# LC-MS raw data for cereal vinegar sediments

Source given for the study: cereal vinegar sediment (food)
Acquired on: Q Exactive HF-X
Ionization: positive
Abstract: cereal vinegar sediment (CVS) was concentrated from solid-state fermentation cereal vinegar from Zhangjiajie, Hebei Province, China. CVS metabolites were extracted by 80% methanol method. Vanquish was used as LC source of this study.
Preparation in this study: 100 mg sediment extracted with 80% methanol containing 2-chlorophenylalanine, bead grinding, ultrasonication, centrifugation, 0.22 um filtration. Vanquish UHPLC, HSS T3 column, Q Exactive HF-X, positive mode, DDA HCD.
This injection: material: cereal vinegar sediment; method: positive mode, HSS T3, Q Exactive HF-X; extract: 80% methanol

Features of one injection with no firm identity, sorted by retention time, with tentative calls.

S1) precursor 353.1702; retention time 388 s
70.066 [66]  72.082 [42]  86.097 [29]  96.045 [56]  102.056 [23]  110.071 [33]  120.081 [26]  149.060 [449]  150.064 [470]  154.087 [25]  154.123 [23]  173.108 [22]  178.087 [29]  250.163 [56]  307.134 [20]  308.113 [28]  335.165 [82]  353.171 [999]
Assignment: Tentative composition C17H25N2O6+. A better scan would help confirm this. Estimated probability 0.62.
Peak assignments: 70.066 = C4H8N+ | 72.082 = C4H10N+ | 86.097 = C5H12N+ | 96.045 = C5H6NO+ | 102.056 = C4H8NO2+ | 120.081 = C8H10N+ | 149.060 = C9H9O2+ | 154.087 = C8H12NO2+ | 154.123 = C9H16NO+ | 173.108 = C11H13N2+ | 178.087 = C10H12NO2+ | 353.171 = C17H25N2O6+ precursor

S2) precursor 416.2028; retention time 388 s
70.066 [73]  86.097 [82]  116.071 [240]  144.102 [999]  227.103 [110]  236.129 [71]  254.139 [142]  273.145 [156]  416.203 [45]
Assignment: Tentative composition C18H30N3O8+. Estimated probability 0.61.
Peak assignments: 70.066 = C4H8N+ | 86.097 = C5H12N+ | 116.071 = C5H10NO2+ | 144.102 = C7H14NO2+ | 227.103 = C10H15N2O4+ | 236.129 = C13H18NO3+ | 254.139 = C13H20NO4+ | 273.145 = C12H21N2O5+ | 416.203 = C18H30N3O8+ precursor

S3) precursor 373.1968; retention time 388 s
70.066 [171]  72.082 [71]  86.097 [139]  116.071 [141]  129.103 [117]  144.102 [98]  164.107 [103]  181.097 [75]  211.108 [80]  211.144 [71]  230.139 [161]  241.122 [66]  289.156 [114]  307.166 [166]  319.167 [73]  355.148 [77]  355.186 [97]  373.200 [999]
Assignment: Tentative composition C17H29N2O7+. Estimated probability 0.82.
Peak assignments: 70.066 = C4H8N+ | 72.082 = C4H10N+ | 86.097 = C5H12N+ | 116.071 = C5H10NO2+ | 129.103 = C6H13N2O+ | 144.102 = C7H14NO2+ | 164.107 = C10H14NO+ | 181.097 = C9H13N2O2+ | 211.108 = C10H15N2O3+ | 211.144 = C11H19N2O2+ | 230.139 = C11H20NO4+ | 289.156 = C16H21N2O3+ (loss of CH8O4) | 307.166 = C16H23N2O4+ (loss of CH6O3) | 319.167 = C17H23N2O4+ (loss of 3 H2O) | 373.200 = C17H29N2O7+ precursor

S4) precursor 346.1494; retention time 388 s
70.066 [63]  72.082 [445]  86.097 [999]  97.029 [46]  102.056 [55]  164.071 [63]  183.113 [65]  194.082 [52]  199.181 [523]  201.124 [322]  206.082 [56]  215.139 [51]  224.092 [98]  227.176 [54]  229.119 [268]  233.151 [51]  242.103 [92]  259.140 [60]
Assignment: Tentative composition C15H24NO8+. Estimated probability 0.55.
Peak assignments: 70.066 = C4H8N+ | 72.082 = C4H10N+ | 86.097 = C5H12N+ | 97.029 = C5H5O2+ | 102.056 = C4H8NO2+ | 164.071 = C9H10NO2+ | 194.082 = C10H12NO3+ | 224.092 = C11H14NO4+ | 242.103 = C11H16NO5+

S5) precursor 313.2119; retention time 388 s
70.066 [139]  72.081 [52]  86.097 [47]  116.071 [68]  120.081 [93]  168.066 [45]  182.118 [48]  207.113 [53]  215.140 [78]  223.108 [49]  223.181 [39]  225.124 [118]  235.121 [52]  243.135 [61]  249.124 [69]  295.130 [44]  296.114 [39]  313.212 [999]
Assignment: Tentative formulas, best first: C16H29N2O4+, score 0.41. By mass alone: 120.081 C8H10N+, 116.071 C5H10NO2+, 86.097 C5H12N+, 72.081 C4H10N+, 70.066 C4H8N+. Possible markers: 120.081 (phenylalanine immonium), 86.097 (leucine or isoleucine immonium), 70.066 (proline immonium).

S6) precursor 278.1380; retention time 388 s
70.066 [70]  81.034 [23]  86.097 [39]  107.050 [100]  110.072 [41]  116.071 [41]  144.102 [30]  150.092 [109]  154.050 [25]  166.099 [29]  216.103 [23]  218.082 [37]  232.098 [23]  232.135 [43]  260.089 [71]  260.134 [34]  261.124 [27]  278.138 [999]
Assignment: C15H20NO4+; most likely C15H19NO4 as [M+H]+. No structure assigned. Estimated probability 0.84.
Peak assignments: 70.066 = C4H8N+ | 81.034 = C5H5O+ | 86.097 = C5H12N+ | 107.050 = C7H7O+ | 116.071 = C5H10NO2+ | 144.102 = C7H14NO2+ | 150.092 = C9H12NO+ | 154.050 = C7H8NO3+ | 166.099 = C10H14O2+• | 216.103 = C13H14NO2+ (loss of C2H6O2) | 218.082 = C12H12NO3+ (loss of C3H8O) | 232.098 = C13H14NO3+ (loss of C2H6O) | 278.138 = C15H20NO4+ precursor

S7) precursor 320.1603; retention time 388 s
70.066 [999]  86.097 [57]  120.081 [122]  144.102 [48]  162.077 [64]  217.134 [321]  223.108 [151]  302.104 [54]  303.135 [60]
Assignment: [M+H]+ of C16H21N3O4; a weak lead is Pro-Phe-Gly, O=C(O)CNC(=O)C(Cc1ccccc1)NC(=O)C1CCCN1 or something close to it. Likely class: Polypeptides. Estimated probability 0.51.
Possible structures for C16H21N3O4 [M+H]+ (probability): Pro-Phe-Gly, O=C(O)CNC(=O)C(Cc1ccccc1)NC(=O)C1CCCN1 (0.37) | something else (0.63)
Peak assignments: 70.066 = C4H8N+ | 86.097 = C5H12N+ | 120.081 = C8H10N+ | 144.102 = C7H14NO2+ | 162.077 = C6H12NO4+ | 217.134 = C13H17N2O+ | 223.108 = C11H15N2O3+ (loss of C5H7NO) | 303.135 = C16H19N2O4+ (loss of NH3)

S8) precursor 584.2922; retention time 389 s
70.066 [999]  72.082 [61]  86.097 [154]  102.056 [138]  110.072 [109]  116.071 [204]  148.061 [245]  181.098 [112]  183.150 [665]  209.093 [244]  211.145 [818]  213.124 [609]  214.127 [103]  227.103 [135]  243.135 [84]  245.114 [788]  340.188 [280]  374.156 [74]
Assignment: Tentative formulas, best first: C26H42N5O10+, score 0.23. By mass alone: 116.071 C5H10NO2+, 110.072 C5H8N3+, 102.056 C4H8NO2+, 86.097 C5H12N+, 72.082 C4H10N+, 70.066 C4H8N+. Possible markers: 86.097 (leucine or isoleucine immonium), 70.066 (proline immonium).

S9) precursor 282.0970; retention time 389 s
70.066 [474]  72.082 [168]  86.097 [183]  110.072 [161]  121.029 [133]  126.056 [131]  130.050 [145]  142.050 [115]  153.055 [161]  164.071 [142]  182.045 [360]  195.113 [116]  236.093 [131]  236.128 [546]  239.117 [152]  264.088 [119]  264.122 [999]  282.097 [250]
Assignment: C13H16NO6+; most likely C13H15NO6 as [M+H]+. No structure assigned. Estimated probability 0.72.
Peak assignments: 70.066 = C4H8N+ | 72.082 = C4H10N+ | 86.097 = C5H12N+ | 121.029 = C7H5O2+ | 126.056 = C6H8NO2+ | 130.050 = C5H8NO3+ | 142.050 = C6H8NO3+ | 153.055 = C8H9O3+ | 164.071 = C9H10NO2+ | 182.045 = C8H8NO4+ | 236.093 = C12H14NO4+ (loss of CH2O2) | 264.088 = C13H14NO5+ (loss of H2O) | 282.097 = C13H16NO6+ precursor

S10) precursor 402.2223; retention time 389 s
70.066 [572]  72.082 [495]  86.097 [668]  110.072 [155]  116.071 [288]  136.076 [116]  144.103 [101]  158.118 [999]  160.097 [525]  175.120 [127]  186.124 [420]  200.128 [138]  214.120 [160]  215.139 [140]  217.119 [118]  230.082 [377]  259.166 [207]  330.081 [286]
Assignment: By mass alone: 160.097 C7H14NO3+, 158.118 C8H16NO2+, 144.103 C7H14NO2+, 136.076 C8H10NO+, 116.071 C5H10NO2+, 110.072 C5H8N3+, 86.097 C5H12N+, 72.082 C4H10N+, 70.066 C4H8N+. Possible markers: 110.072 (histidine immonium), 86.097 (leucine or isoleucine immonium), 70.066 (proline immonium).

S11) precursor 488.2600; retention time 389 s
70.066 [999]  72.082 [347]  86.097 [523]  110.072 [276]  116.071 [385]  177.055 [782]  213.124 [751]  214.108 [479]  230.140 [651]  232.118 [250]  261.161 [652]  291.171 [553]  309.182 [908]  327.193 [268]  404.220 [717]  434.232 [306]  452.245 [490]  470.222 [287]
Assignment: By mass alone: 116.071 C5H10NO2+, 110.072 C5H8N3+, 86.097 C5H12N+, 72.082 C4H10N+, 70.066 C4H8N+. Possible markers: 110.072 (histidine immonium), 86.097 (leucine or isoleucine immonium), 70.066 (proline immonium).

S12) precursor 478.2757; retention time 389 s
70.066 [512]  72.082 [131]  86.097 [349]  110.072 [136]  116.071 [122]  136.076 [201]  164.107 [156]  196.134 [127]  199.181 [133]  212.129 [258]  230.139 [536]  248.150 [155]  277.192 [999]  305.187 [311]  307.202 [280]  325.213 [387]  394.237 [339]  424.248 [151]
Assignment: Tentative composition C21H40N3O9+. This spectrum alone may not be enough to confirm it. Estimated probability 0.57.
Peak assignments: 70.066 = C4H8N+ | 72.082 = C4H10N+ | 86.097 = C5H12N+ | 110.072 = C5H8N3+ | 116.071 = C5H10NO2+ | 136.076 = C8H10NO+ | 164.107 = C10H14NO+ | 196.134 = C11H18NO2+ | 199.181 = C11H23N2O+ | 212.129 = C11H18NO3+ | 230.139 = C11H20NO4+ | 248.150 = C11H22NO5+ | 325.213 = C17H29N2O4+ | 424.248 = C21H34N3O6+ (loss of 3 H2O)

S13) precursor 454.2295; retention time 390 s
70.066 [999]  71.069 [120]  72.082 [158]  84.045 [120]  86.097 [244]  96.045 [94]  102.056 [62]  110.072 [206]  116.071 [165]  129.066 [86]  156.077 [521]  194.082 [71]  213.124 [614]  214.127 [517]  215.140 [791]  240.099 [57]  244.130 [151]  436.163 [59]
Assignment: Tentative composition C20H32N5O7+. Another ion of the same compound would help confirm this. Estimated probability 0.73.
Peak assignments: 70.066 = C4H8N+ | 72.082 = C4H10N+ | 84.045 = C4H6NO+ | 86.097 = C5H12N+ | 96.045 = C5H6NO+ | 102.056 = C4H8NO2+ | 110.072 = C5H8N3+ | 116.071 = C5H10NO2+ | 129.066 = C5H9N2O2+ | 156.077 = C6H10N3O2+ | 194.082 = C10H12NO3+ | 213.124 = C10H17N2O3+ | 215.140 = C10H19N2O3+ | 240.099 = C10H14N3O4+ | 244.130 = C10H18N3O4+

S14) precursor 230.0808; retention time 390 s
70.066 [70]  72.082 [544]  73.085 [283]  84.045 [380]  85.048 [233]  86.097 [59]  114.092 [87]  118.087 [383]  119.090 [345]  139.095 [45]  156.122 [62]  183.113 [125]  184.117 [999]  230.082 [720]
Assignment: Tentative composition C13H12NO3+. Another ion of the same compound would help confirm this.

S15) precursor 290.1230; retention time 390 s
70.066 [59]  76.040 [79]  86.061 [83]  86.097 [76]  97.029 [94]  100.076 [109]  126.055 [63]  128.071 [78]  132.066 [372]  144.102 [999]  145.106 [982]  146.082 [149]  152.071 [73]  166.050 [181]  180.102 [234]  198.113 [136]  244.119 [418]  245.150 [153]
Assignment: C12H20NO7+; most likely C12H19NO7 as [M+H]+. No structure assigned. Estimated probability 0.85.
Peak assignments: 70.066 = C4H8N+ | 76.040 = C2H6NO2+ | 86.061 = C4H8NO+ | 86.097 = C5H12N+ | 97.029 = C5H5O2+ | 100.076 = C5H10NO+ | 126.055 = C6H8NO2+ | 128.071 = C6H10NO2+ | 132.066 = C5H10NO3+ | 144.102 = C7H14NO2+ | 146.082 = C6H12NO3+ | 152.071 = C8H10NO2+ | 180.102 = C10H14NO2+ | 198.113 = C10H16NO3+ (loss of C2H4O4) | 244.119 = C11H18NO5+ (loss of CH2O2)

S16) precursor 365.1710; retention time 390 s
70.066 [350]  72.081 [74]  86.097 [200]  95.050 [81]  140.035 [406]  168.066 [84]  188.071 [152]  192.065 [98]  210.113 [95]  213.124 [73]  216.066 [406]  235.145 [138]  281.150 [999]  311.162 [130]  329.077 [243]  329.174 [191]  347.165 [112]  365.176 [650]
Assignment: Tentative formulas, best first: C18H25N2O6+, score 0.12. By mass alone: 168.066 C8H10NO3+, 140.035 C6H6NO3+, 95.050 C6H7O+, 86.097 C5H12N+, 72.081 C4H10N+, 70.066 C4H8N+. Possible markers: 86.097 (leucine or isoleucine immonium), 70.066 (proline immonium).

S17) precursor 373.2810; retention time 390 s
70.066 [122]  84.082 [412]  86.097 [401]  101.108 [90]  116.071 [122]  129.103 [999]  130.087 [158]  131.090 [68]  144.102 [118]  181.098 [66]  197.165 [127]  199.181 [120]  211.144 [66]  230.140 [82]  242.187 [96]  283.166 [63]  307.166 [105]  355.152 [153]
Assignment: [M+H]+ of C18H36N4O4; a weak lead is Leu-Lys-Leu, CC(C)CC(N)C(=O)NC(CCCCN)C(=O)NC(CC(C)C)C(=O)O or something close to it. Estimated probability 0.50.
Peak assignments: 70.066 = C4H8N+ | 84.082 = C5H10N+ | 86.097 = C5H12N+ | 101.108 = C5H13N2+ | 116.071 = C5H10NO2+ | 129.103 = C6H13N2O+ | 130.087 = C6H12NO2+ | 144.102 = C7H14NO2+ | 181.098 = C9H13N2O2+ | 197.165 = C11H21N2O+ | 199.181 = C11H23N2O+ | 211.144 = C11H19N2O2+ | 230.140 = C11H20NO4+ | 242.187 = C12H24N3O2+

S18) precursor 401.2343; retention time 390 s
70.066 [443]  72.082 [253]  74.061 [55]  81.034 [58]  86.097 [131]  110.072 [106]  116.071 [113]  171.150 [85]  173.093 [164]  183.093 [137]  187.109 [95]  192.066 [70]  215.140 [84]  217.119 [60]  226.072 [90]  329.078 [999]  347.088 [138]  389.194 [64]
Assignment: By mass alone: 173.093 C7H13N2O3+, 116.071 C5H10NO2+, 110.072 C5H8N3+, 86.097 C5H12N+, 81.034 C5H5O+, 74.061 C3H8NO+, 72.082 C4H10N+, 70.066 C4H8N+. Possible markers: 70.066 (proline immonium).

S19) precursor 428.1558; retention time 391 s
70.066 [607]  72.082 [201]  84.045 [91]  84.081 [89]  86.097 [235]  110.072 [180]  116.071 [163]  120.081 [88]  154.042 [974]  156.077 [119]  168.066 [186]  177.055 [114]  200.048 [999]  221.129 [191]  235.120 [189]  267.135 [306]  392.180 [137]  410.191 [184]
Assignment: Tentative formulas, best first: C20H22N5O6+, score 0.41. Mass differences fit HCl to 392.180. By mass alone: 156.077 C6H10N3O2+, 120.081 C8H10N+, 116.071 C5H10NO2+, 110.072 C5H8N3+, 86.097 C5H12N+, 84.081 C5H10N+, 84.045 C4H6NO+, 72.082 C4H10N+, 70.066 C4H8N+. Possible markers: 110.072 (histidine immonium), 86.097 (leucine or isoleucine immonium), 70.066 (proline immonium).

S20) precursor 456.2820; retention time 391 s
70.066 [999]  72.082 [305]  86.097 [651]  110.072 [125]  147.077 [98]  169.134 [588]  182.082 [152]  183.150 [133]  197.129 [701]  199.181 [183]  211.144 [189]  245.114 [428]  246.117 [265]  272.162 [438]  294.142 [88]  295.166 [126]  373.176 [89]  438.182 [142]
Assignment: Tentative composition C21H38N5O6+. Estimated probability 0.72.
Peak assignments: 70.066 = C4H8N+ | 72.082 = C4H10N+ | 86.097 = C5H12N+ | 110.072 = C5H8N3+ | 147.077 = C5H11N2O3+ | 169.134 = C9H17N2O+ | 182.082 = C9H12NO3+ | 183.150 = C10H19N2O+ | 197.129 = C10H17N2O2+ | 199.181 = C11H23N2O+ | 211.144 = C11H19N2O2+ | 245.114 = C10H17N2O5+ | 272.162 = C12H22N3O4+ | 294.142 = C9H20N5O6+ | 295.166 = C15H23N2O4+

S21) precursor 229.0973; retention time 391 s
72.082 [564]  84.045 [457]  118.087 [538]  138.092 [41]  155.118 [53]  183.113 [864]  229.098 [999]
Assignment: Tentative composition C13H13N2O2+. Another ion of the same compound would help confirm this.

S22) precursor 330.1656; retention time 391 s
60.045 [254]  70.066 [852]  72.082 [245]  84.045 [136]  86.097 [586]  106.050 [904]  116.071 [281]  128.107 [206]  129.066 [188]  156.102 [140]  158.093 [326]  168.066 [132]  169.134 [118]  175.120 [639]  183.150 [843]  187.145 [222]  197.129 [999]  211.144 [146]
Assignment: The ion is C14H24N3O6+. A better scan would help confirm this. Estimated probability 0.94.
Peak assignments: 60.045 = C2H6NO+ | 70.066 = C4H8N+ | 72.082 = C4H10N+ | 84.045 = C4H6NO+ | 86.097 = C5H12N+ | 106.050 = C3H8NO3+ | 116.071 = C5H10NO2+ | 128.107 = C7H14NO+ | 129.066 = C5H9N2O2+ | 156.102 = C8H14NO2+ | 158.093 = C6H12N3O2+ | 168.066 = C8H10NO3+ | 169.134 = C9H17N2O+ | 183.150 = C10H19N2O+ | 187.145 = C9H19N2O2+ | 197.129 = C10H17N2O2+ | 211.144 = C11H19N2O2+

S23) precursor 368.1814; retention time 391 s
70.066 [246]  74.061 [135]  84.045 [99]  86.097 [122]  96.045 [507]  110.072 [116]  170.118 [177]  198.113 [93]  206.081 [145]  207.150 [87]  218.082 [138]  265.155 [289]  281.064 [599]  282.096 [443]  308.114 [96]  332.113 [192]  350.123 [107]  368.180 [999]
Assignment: By mass alone: 170.118 C9H16NO2+, 110.072 C5H8N3+, 96.045 C5H6NO+, 86.097 C5H12N+, 84.045 C4H6NO+, 74.061 C3H8NO+, 70.066 C4H8N+. Possible markers: 110.072 (histidine immonium), 86.097 (leucine or isoleucine immonium), 84.045 (glutamate or glutamine fragment).

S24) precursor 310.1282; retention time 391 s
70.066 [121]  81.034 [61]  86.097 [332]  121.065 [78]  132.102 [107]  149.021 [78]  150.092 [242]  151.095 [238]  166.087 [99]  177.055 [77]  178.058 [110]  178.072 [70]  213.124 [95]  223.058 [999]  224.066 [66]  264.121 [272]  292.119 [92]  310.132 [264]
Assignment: Tentative composition C15H20NO6+.

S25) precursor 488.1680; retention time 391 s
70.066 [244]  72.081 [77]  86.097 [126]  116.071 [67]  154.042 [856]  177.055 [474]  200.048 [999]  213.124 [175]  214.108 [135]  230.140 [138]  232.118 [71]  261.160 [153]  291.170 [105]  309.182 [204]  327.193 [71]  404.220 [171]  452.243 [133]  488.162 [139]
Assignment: By mass alone: 116.071 C5H10NO2+, 86.097 C5H12N+, 72.081 C4H10N+, 70.066 C4H8N+. Possible markers: 70.066 (proline immonium).
